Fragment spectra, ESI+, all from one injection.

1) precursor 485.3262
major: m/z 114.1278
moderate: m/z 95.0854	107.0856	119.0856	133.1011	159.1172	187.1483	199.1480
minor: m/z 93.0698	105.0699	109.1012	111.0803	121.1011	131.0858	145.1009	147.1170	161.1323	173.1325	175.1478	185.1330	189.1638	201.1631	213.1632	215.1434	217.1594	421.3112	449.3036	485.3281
Best ion formula, uncertain: C30H45O5+. Much of the strong signal is not assigned to this ion. Observed at 4.1 min.

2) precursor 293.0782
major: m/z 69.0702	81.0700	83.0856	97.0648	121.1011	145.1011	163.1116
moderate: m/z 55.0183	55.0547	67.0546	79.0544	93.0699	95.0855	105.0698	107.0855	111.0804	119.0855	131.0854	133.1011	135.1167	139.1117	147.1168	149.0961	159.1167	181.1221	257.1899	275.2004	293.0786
Composition C16H14NaO4+; not identified further. This ion alone may not settle the call. Observed at 4.3 min.

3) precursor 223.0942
major: m/z 223.0945 [C10H16NaO4+ precursor]
moderate: m/z 81.0700 [C6H9+ loss of C4H7NaO4]	93.0697 [C7H9+ loss of C3H7NaO4]	95.0854 [C7H11+ loss of C3H5NaO4]	107.0857 [C8H11+ loss of C2H5NaO4]	121.1011 [C9H13+ loss of CH3NaO4]	163.1482	205.0858
minor: m/z 67.0545 [C5H7+ loss of C5H9NaO4]	79.0544 [C6H7+ loss of C4H9NaO4]	83.0493 [C5H7O+ loss of C5H9NaO3]	83.0858 [C6H11+ loss of C4H5NaO4]	91.0543 [C7H7+ loss of C3H9NaO4]	109.1013 [C8H13+ loss of C2H3NaO4]	111.0801 [C7H11O+ loss of C3H5NaO3]	121.0647 [C8H9O+ loss of C2H7NaO3]	131.0857 [C10H11+ loss of H5NaO4]	135.1168	145.1013	149.0963 [C10H13O+ loss of H3NaO3]	159.1171	163.1120	177.0543	177.1275	187.1120	187.1479	205.1223	205.1588
Ion C10H16NaO4+, likely [M+Na]+ of C10H16O4; structure open. Observed at 3.9 min.

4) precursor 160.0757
major: m/z 118.0651 [C8H8N+ loss of C2H2O]
moderate: m/z 132.0807 [C9H10N+ loss of CO]	160.0756 [C10H10NO+ precursor]
minor: m/z 72.0813	106.0729	113.9638	114.0914	117.0573	117.0695	130.0650	131.0730	132.0447	145.0520	145.0635	145.0963
Likely Indole-3-acetaldehyde, O=CCc1c[nH]c2ccccc12 or a close isomer (C10H9NO, [M+H]+). Likely class: Indoles and derivatives. Observed at 3.6 min.
Chance of each structure for C10H9NO [M+H]+: Indole-3-acetaldehyde, O=CCc1c[nH]c2ccccc12, p=0.38 | none of these, p=0.62

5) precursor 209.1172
major: m/z 209.1175 [C12H17O3+ precursor]
moderate: m/z 93.0699 [C7H9+ loss of C5H8O3]	105.0699 [C8H9+ loss of C4H8O3]	107.0855 [C8H11+ loss of C4H6O3]	121.1012 [C9H13+ loss of C3H4O3]	131.0855 [C10H11+ loss of C2H6O3]	145.1011 [C11H13+ loss of CH2O2 + H2O]	147.1168 [C11H15+ loss of CH2O3]	149.0961 [C10H13O+ loss of C2H4O2]	153.0546 [C8H9O3+ loss of C4H8]	163.1117 [C11H15O+ loss of CH2O2]	167.0703 [C9H11O3+ loss of C3H6]	191.1066 [C12H15O2+ loss of H2O]
minor: m/z 69.0702 [C5H9+ loss of C7H8O3]	79.0544 [C6H7+ loss of C6H10O3]	81.0701 [C6H9+ loss of C6H8O3]	97.0648 [C6H9O+ loss of C6H8O2]	107.0491 [C7H7O+ loss of C5H10O2]	119.0856 [C9H11+ loss of C3H6O3]	121.0649 [C8H9O+ loss of C4H8O2]	125.0597 [C7H9O2+ loss of C5H8O]	125.0961 [C8H13O+ loss of C4H4O2]	135.0440 [C8H7O2+ loss of C4H10O]	135.1167 [C10H15+ loss of C2H2O3]	139.0753 [C8H11O2+ loss of C4H6O]	149.0600 [C9H9O2+ loss of C3H8O]	151.0754 [C9H11O2+ loss of C3H6O]	191.1428
Composition C12H17O3+; not identified further. Observed at 3.8 min.

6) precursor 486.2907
major: m/z 85.0286 [C4H5O2+]	145.0495 [C6H9O4+]
moderate: m/z 97.0285 [C5H5O2+]	127.0390 [C6H7O3+]	163.0601 [C6H11O5+]
minor: m/z 57.0339	61.0288 [C2H5O2+]	69.0339 [C4H5O+]	71.0494	73.0286	81.0337	87.0440	91.0390 [C3H7O3+]	99.0440 [C5H7O2+]	109.0285 [C6H5O2+]	468.3157
[M+NH4]+ of C21H40O11; a weak lead is CCCCCCCCCOC1OC(CO)C(OC2OC(CO)C(O)C(O)C2O)C(O)C1O or something close to it. Likely class: Fatty Acyls. Observed at 4.2 min.
Chance of each structure for C21H40O11 [M+NH4]+: CCCCCCCCCOC1OC(CO)C(OC2OC(CO)C(O)C(O)C2O)C(O)C1O, p=0.14 | none of these, p=0.86

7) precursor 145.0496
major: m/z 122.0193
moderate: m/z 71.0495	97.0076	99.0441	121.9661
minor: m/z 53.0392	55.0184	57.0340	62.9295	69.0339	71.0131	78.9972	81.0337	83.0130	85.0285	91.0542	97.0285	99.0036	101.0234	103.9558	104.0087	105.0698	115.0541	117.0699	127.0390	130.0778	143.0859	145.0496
Composition C6H9O4+; not identified further. Much of the strong signal is not assigned to this ion. Observed at 4.5 min.

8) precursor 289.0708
major: m/z 153.0182 [C7H5O4+ loss of C8H8O2]	163.0389 [C9H7O3+ loss of C6H6O3]	289.0706 [C15H13O6+ precursor]
moderate: m/z 179.0338 [C9H7O4+ loss of C6H6O2]
minor: m/z 81.0702	89.0387	107.0491 [C7H7O+ loss of C8H6O5]	111.0076	111.0439	117.0335	123.0441 [C7H7O2+ loss of C8H6O4]	135.0439 [C8H7O2+ loss of C7H6O4]	137.0601	139.0388	145.0284 [C9H5O2+ loss of C6H8O4]	151.0390	159.0442	161.0600	171.0287 [C7H7O5+ loss of C8H6O]	177.0910	183.0652	187.0390 [C11H7O3+ loss of C4H6O3]	205.0493	247.0592	253.0489	271.0599
Likely Eriodictyol, O=C1CC(c2ccc(O)c(O)c2)Oc2cc(O)cc(O)c21 or a close isomer (C15H12O6, [M+H]+). Likely class: Linear 1,3-diarylpropanoids. Observed at 3.8 min.
Chance of each structure for C15H12O6 [M+H]+: Eriodictyol, O=C1CC(c2ccc(O)c(O)c2)Oc2cc(O)cc(O)c21, p=0.47 | 2',3,4,4',6'-pentahydroxychalcone, O=C(C=Cc1ccc(O)c(O)c1)c1c(O)cc(O)cc1O, p=0.22 | none of these, p=0.31

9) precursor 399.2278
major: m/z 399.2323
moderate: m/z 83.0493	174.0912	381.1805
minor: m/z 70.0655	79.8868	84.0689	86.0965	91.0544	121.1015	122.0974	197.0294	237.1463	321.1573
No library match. Formula: undetermined. Low-mass fragments fit 121.1015 C9H13+, 91.0544 C7H7+, 86.0965 C5H12N+, 83.0493 C5H7O+, 70.0655 C4H8N+. Possible markers: 70.0655 (proline immonium). Observed at 3.5 min.

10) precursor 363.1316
major: m/z 363.1317 [C19H20N2NaO4+ precursor]
moderate: m/z 213.0998 [C11H14N2NaO+ loss of C8H6O3]
minor: m/z 65.9596	119.0854	207.0257	213.1203	214.0836 [C11H13NNaO2+ loss of C8H7NO2]	259.1947
Best ion formula, uncertain: C19H20N2NaO4+. Observed at 3.8 min.

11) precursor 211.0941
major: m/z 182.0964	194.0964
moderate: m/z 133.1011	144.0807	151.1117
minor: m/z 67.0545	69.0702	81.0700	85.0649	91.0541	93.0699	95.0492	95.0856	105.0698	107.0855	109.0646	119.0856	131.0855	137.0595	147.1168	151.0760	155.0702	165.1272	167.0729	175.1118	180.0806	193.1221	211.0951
Best ion formula, uncertain: C9H16NaO4+. The call may need more than this one scan. Much of the strong signal is not assigned to this ion. Observed at 4.1 min.

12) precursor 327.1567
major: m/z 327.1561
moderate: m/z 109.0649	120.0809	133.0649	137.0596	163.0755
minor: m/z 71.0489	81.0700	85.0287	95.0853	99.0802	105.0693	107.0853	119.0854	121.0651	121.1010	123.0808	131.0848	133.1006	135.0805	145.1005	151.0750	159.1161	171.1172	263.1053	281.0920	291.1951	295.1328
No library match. Formula: undetermined. Low-mass fragments fit 171.1172 C13H15+, 135.0805 C9H11O+, 123.0808 C8H11O+, 121.1010 C9H13+, 121.0651 C8H9O+, 120.0809 C8H10N+, 119.0854 C9H11+, 109.0649 C7H9O+, 107.0853 C8H11+, 99.0802 C6H11O+, 95.0853 C7H11+, 85.0287 C4H5O2+, 81.0700 C6H9+, 71.0489 C4H7O+. Possible markers: 120.0809 (phenylalanine immonium). Observed at 3.6 min.

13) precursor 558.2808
major: m/z 207.0652 [C11H11O4+]
moderate: m/z 147.0440 [C9H7O2+]	175.0390 [C10H7O3+]	264.1231 [C14H18NO4+]	352.2230 [C18H30N3O4+]	558.2809 [C29H40N3O8+ precursor]
minor: m/z 72.0811 [C4H10N+]	91.0541	112.1121	119.0492 [C8H7O+]	129.1386	146.1653	155.1177	172.1438	206.0811	263.1399	278.1382 [C15H20NO4+]	281.1486	334.2137	335.1963 [C18H27N2O4+]	541.2542
[M+H]+ of C29H39N3O8; a weak lead is N(1),N(8)-bis(sinapoyl)-spermidine, COc1cc(C=CC(=O)NCCCCNCCCNC(=O)C=Cc2cc(OC)c(O)c(OC)c2)cc(OC)c1O or something close to it. Observed at 4.1 min.
Chance of each structure for C29H39N3O8 [M+H]+: N(1),N(8)-bis(sinapoyl)-spermidine, COc1cc(C=CC(=O)NCCCCNCCCNC(=O)C=Cc2cc(OC)c(O)c(OC)c2)cc(OC)c1O, p=0.33 | COc1cc(C=CC(=O)NCCCCN(CCCN)C(=O)C=Cc2cc(OC)c(O)c(OC)c2)cc(OC)c1O, p=0.11 | COc1cc(C=CC(=O)NCCCN(CCCCN)C(=O)C=Cc2cc(OC)c(O)c(OC)c2)cc(OC)c1O, p=0.09 | none of these, p=0.47

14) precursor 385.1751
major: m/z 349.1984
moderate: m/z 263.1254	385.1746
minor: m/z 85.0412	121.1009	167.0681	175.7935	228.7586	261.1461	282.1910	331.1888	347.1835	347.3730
Best ion formula, uncertain: C21H25N2O5+. This ion alone may not settle the call. Much of the strong signal is not assigned to this ion. Observed at 4.4 min.

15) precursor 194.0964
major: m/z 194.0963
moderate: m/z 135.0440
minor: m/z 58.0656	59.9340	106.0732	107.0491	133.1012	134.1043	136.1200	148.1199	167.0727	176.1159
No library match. Formula: undetermined. Low-mass fragments fit 58.0656 C3H8N+. Observed at 4.1 min.

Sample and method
Source given for the study: environmental samples
Mass spectrometer: Q Exactive
Method: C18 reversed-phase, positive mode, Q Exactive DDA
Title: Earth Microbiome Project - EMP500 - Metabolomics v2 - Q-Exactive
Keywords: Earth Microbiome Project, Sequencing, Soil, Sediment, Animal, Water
